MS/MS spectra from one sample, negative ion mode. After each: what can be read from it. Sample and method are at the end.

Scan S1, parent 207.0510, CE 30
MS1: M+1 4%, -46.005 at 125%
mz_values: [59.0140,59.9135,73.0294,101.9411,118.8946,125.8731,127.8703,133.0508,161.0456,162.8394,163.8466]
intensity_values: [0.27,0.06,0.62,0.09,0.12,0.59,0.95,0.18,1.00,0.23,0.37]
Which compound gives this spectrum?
Composition C7H11O7-; not identified further. Observed at 271 s.

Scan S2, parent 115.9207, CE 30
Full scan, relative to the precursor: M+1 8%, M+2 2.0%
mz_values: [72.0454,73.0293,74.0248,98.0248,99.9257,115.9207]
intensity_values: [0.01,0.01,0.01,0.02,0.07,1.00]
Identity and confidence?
Unassigned. Observed at 271 s.

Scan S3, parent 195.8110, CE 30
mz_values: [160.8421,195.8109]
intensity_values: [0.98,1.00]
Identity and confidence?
Reads as inorganic or metal-containing ion. Observed at 271 s.

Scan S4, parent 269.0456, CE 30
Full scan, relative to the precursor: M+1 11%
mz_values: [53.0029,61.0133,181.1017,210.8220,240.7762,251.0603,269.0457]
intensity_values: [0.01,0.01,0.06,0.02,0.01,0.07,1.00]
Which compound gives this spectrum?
Composition C15H9O5-; not identified further. A better scan would help confirm this. Observed at 271 s.

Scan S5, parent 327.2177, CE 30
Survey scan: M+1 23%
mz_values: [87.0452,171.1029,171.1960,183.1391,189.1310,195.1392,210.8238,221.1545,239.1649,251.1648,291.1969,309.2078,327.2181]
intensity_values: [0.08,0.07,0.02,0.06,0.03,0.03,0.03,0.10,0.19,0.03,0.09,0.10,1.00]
assignment: ["C4H7O2-","C9H15O3-",null,"C11H19O2-",null,"C12H19O2-",null,"C14H21O2-","C14H23O3- (C4H8O2 lost)","C15H23O3- (C3H8O2 lost)","C18H27O3- (2 H2O lost)","C18H29O4- (H2O lost)","C18H31O5- precursor"]
What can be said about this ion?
Ion C18H31O5-, likely [M-H]- of C18H32O5; structure open. Observed at 272 s.
Ranked candidates for C18H32O5 [M-H]-: CCC(O)C1CC(O)C(CC=CCCCCCCCC(=O)O)O1, p=8%; other, p=92%

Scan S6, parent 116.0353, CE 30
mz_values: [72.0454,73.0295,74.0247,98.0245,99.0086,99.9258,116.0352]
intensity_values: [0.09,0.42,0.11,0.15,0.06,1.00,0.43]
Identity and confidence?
Ion C4H6NO3-, likely [M-H]- of C4H7NO3; structure open. The spectrum may be mixed. Observed at 272 s.

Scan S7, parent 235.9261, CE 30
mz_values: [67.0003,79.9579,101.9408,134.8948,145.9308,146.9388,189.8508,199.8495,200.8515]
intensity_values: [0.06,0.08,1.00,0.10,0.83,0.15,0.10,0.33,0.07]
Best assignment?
Reads as inorganic or metal-containing ion. Observed at 272 s.

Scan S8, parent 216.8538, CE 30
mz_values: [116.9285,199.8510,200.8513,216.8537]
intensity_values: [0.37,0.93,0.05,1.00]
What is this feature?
Reads as inorganic or metal-containing ion. Observed at 272 s.

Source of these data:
Species: Lacticaseibacillus casei
Instrument: Thermo Orbitrap Exploris 120
Preparation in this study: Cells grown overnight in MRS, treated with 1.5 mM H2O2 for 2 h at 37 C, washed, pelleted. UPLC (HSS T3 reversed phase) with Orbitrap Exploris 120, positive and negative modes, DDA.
Treatment: hydrogen peroxide oxidative stress
Material: bacterial cells
Medium: MRS
Genotype: evolved strain
Dose: 1.5 mM
Method: negative ion mode, reversed phase
Time: 2 hours
Title: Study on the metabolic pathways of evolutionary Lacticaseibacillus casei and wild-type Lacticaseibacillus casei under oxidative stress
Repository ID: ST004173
